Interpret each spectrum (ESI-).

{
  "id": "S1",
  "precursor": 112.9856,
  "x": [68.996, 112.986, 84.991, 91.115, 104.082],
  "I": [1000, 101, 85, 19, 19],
  "ion": ["CF3- loss of CO2", "C2F3O2- precursor", "CF3O- loss of CO", "", ""]
}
Tentatively Trifluoroacetic acid, O=C(O)C(F)(F)F or a related isomer (C2HF3O2, [M-H]-). Confidence 0.52. Retention time: 4 s. CE 40.
Chance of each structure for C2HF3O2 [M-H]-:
  Trifluoroacetic acid, O=C(O)C(F)(F)F (0.48)
  other (0.52)

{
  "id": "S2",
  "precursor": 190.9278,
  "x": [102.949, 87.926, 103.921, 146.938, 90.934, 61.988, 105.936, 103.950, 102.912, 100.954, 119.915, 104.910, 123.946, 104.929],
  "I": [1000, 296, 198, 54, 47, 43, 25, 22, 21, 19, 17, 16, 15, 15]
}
Likely inorganic or metal-containing ion. Confidence 0.80. Retention time: 4 s. CE 40.

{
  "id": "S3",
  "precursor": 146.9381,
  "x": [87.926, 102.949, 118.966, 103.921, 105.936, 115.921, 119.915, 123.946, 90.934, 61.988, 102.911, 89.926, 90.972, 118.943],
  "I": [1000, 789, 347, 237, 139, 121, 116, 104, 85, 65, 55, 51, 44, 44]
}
Likely inorganic or metal-containing ion. Confidence 0.80. Retention time: 4 s. CE 40.

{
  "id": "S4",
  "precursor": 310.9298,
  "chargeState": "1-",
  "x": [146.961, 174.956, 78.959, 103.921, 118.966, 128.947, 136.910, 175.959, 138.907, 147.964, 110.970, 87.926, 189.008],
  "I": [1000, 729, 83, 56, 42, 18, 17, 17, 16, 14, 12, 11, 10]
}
Likely inorganic or metal-containing ion. Confidence 0.80. Retention time: 6 s. CE 40.

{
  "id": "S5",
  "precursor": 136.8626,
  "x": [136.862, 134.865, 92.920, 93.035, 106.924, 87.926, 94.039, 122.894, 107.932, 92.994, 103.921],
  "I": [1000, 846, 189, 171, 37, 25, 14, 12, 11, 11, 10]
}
Likely inorganic or metal-containing ion. Confidence 0.80. The spectrum may be mixed. Retention time: 6 s. CE 40.

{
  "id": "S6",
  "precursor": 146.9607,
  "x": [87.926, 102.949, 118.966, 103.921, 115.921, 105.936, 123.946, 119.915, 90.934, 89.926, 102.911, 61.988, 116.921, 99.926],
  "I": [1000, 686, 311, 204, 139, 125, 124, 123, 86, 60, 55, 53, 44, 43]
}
Likely inorganic or metal-containing ion. Confidence 0.80. The spectrum may be mixed. Retention time: 7 s. CE 40.

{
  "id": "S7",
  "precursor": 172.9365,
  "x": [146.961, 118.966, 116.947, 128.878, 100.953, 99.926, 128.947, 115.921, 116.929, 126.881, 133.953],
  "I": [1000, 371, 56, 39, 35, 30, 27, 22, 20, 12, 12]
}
Likely inorganic or metal-containing ion. Confidence 0.80. Retention time: 7 s. CE 40.

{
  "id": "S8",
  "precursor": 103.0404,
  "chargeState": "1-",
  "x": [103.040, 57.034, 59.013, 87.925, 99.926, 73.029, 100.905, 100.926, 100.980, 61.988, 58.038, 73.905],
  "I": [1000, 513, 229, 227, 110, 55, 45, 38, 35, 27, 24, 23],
  "ion": ["C4H7O3- precursor", "C3H5O- loss of CH2O2", "C2H3O2- loss of C2H4O", "", "", "C3H5O2- loss of CH2O", "", "", "", "", "", ""]
}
Tentative composition C4H7O3-. Confidence 0.82. The spectrum may be mixed. Retention time: 7 s. CE 40.

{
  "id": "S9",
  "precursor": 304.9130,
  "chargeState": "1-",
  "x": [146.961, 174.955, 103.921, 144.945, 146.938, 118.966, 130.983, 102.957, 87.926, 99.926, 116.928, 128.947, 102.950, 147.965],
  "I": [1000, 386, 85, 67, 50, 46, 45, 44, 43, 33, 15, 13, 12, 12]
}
Likely inorganic or metal-containing ion. Confidence 0.80. Retention time: 8 s. CE 40.

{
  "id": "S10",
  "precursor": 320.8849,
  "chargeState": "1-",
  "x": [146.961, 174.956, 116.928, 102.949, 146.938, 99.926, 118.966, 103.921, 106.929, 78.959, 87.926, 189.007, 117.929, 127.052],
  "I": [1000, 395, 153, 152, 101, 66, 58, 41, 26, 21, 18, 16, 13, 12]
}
Likely inorganic or metal-containing ion. Confidence 0.80. Retention time: 8 s. CE 40.

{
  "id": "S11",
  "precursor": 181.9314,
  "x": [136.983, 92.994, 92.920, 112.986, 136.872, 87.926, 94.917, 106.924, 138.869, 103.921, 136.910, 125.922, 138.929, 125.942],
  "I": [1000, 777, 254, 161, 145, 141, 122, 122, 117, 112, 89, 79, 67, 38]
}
Likely inorganic or metal-containing ion. Confidence 0.80. Retention time: 8 s. CE 40.

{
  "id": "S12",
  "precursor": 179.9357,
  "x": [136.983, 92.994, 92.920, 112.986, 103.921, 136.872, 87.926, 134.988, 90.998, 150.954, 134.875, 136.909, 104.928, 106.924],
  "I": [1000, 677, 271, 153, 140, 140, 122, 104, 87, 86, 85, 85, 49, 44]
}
Likely inorganic or metal-containing ion. Confidence 0.80. Retention time: 8 s. CE 40.

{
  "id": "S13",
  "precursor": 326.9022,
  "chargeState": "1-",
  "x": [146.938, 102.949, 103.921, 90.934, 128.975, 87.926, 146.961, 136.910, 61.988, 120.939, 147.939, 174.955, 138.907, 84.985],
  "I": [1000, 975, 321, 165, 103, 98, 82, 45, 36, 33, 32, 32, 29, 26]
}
Likely inorganic or metal-containing ion. Confidence 0.80. Retention time: 8 s. CE 40.

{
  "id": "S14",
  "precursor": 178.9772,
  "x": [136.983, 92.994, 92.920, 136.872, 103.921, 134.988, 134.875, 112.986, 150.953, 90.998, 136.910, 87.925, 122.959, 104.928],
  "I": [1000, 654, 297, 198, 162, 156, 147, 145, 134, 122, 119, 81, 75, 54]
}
Likely inorganic or metal-containing ion. Confidence 0.80. The spectrum may be mixed. Retention time: 9 s. CE 40.

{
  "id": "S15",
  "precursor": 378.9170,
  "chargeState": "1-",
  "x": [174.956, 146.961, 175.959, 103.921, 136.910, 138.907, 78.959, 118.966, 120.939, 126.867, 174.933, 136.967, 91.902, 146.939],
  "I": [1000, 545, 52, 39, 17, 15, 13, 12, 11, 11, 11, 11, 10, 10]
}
Likely inorganic or metal-containing ion. Confidence 0.80. Retention time: 9 s. CE 40.

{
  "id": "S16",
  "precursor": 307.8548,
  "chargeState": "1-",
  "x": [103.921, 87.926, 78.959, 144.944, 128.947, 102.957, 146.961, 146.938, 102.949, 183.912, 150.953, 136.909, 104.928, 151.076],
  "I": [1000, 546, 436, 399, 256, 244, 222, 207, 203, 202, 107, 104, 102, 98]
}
Likely inorganic or metal-containing ion. Confidence 0.80. Retention time: 9 s. CE 40.

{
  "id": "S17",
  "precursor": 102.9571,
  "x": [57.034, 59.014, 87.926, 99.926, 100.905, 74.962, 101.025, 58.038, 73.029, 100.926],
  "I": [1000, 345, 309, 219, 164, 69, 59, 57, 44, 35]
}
Formula: undetermined. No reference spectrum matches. The spectrum may be mixed. Retention time: 9 s. CE 40.

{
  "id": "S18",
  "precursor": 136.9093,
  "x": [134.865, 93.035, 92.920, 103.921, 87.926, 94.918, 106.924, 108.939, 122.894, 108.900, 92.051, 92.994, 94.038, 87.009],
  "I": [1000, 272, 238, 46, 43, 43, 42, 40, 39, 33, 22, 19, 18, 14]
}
Likely inorganic or metal-containing ion. Confidence 0.80. The spectrum may be mixed. Retention time: 9 s. CE 40.

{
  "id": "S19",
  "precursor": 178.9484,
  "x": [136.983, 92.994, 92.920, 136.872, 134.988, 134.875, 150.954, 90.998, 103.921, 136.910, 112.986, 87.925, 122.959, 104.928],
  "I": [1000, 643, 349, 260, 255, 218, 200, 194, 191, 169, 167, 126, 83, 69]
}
Likely inorganic or metal-containing ion. Confidence 0.80. The spectrum may be mixed. Retention time: 10 s. CE 40.

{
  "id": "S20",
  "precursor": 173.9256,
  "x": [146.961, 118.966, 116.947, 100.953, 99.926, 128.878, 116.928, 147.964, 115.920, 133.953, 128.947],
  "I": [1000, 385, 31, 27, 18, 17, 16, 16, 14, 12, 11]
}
Likely inorganic or metal-containing ion. Confidence 0.80. Retention time: 10 s. CE 40.

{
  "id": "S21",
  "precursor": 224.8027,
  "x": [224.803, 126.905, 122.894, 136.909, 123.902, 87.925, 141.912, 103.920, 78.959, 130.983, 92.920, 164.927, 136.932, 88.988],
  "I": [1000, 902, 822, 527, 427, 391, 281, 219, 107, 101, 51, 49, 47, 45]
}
Likely inorganic or metal-containing ion. Confidence 0.80. Retention time: 10 s. CE 40.

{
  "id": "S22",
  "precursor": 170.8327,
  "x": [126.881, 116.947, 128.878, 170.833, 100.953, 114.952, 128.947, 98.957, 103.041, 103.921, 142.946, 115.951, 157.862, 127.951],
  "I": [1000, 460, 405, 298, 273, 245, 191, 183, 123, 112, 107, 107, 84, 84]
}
Likely inorganic or metal-containing ion. Confidence 0.80. The spectrum may be mixed. Retention time: 10 s. CE 40.

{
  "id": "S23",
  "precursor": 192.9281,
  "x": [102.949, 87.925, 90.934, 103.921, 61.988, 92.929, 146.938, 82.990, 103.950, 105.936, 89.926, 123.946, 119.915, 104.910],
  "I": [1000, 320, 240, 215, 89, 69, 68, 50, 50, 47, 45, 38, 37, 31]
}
Likely inorganic or metal-containing ion. Confidence 0.80. Retention time: 10 s. CE 40.

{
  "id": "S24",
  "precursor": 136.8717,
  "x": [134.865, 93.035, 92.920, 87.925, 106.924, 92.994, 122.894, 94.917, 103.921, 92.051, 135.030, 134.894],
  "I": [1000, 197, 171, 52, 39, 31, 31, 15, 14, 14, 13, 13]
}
Likely inorganic or metal-containing ion. Confidence 0.80. The spectrum may be mixed. Retention time: 10 s. CE 40.

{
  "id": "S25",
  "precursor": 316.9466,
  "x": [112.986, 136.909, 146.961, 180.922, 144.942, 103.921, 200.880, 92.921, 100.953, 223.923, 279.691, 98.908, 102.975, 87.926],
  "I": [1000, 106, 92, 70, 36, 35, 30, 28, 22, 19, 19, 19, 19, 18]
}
Likely inorganic or metal-containing ion. Confidence 0.80. Retention time: 10 s. CE 40.

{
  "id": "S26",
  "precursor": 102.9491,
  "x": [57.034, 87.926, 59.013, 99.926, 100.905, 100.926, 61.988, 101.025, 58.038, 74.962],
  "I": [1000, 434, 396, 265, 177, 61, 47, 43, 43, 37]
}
Formula: undetermined. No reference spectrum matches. The spectrum may be mixed. Retention time: 11 s. CE 40.

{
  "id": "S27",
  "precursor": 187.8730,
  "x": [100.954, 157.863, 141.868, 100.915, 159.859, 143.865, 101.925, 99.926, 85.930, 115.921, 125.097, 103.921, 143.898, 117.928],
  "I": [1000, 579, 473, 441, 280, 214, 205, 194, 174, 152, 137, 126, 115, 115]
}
Likely inorganic or metal-containing ion. Confidence 0.80. Retention time: 12 s. CE 40.

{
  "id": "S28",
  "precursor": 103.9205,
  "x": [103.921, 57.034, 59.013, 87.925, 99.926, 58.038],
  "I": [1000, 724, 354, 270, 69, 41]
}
Formula: undetermined. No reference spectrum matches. Retention time: 12 s. CE 40.

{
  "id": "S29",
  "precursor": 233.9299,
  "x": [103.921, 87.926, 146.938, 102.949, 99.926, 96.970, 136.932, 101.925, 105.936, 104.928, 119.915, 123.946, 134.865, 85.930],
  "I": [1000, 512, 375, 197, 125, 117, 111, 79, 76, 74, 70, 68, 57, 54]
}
Likely inorganic or metal-containing ion. Confidence 0.80. Retention time: 12 s. CE 40.

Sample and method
Organism or sample type: Caenorhabditis elegans
Preparation in this study: Pooled samples resuspended in 120 uL water; HSS T3 UPLC, water/acetonitrile with 0.1% formic acid gradient; Q Exactive Orbitrap, positive and negative, 70-1000 m/z, data-dependent MS/MS.
Sample: treatment: heat shock; fraction: 4-4.5 min; method: negative mode; fractionation: fraction 4-4.5 min
Title: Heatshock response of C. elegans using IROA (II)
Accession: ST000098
